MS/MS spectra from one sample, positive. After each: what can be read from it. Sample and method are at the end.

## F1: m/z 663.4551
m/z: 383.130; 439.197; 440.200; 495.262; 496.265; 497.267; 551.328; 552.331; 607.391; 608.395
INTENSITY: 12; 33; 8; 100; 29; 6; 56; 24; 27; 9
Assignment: The ion is C42H64O4P+. This scan alone may not settle the call. Observed at 7.1 min.

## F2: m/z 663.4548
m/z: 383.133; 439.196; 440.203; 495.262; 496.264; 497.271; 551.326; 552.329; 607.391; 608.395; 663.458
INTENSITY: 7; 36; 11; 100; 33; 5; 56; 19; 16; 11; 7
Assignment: The ion is C42H64O4P+. This scan alone may not settle the call. Observed at 7.2 min.

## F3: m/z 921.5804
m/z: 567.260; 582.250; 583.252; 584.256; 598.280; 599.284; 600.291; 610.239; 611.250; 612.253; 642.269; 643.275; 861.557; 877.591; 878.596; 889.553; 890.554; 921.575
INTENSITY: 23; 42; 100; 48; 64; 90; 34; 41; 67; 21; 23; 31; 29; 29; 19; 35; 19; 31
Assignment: Neutral losses: CH4O to 889.553, CO2 to 877.591, C2H4O2 to 861.557. Observed at 8.4 min.

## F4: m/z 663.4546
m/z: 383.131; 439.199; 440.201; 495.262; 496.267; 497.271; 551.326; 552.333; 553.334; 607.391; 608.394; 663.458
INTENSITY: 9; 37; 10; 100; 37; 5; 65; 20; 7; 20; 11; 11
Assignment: The ion is C42H64O4P+. This scan alone may not settle the call. Observed at 7.8 min.

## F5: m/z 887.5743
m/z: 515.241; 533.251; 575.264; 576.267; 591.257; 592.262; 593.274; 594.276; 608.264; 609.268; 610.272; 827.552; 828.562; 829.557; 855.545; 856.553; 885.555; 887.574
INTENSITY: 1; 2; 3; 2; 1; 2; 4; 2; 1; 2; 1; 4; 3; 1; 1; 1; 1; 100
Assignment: Neutral losses: CH4O to 855.545, C2H4O2 to 827.552. Observed at 7.4 min.

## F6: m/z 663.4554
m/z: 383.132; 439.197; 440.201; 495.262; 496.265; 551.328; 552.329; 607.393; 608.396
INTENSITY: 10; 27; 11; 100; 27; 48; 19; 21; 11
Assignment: The ion is C42H64O4P+. This scan alone may not settle the call. Observed at 7.8 min.

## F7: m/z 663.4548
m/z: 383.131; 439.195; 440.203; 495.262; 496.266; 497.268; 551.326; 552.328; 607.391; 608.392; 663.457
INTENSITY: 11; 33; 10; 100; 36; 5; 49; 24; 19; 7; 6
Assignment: The ion is C42H64O4P+. This scan alone may not settle the call. Observed at 7.2 min.

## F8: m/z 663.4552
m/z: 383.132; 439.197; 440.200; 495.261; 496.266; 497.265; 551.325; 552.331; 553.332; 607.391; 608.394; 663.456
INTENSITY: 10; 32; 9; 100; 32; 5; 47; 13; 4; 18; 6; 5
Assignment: The ion is C42H64O4P+. This scan alone may not settle the call. Observed at 7.7 min.

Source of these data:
Sample origin: Pseudo-nitzschia multistriata
MS platform: impact HD
Material: cells (endometabolome)
Data set: Pseudo-nitzschia multistriata
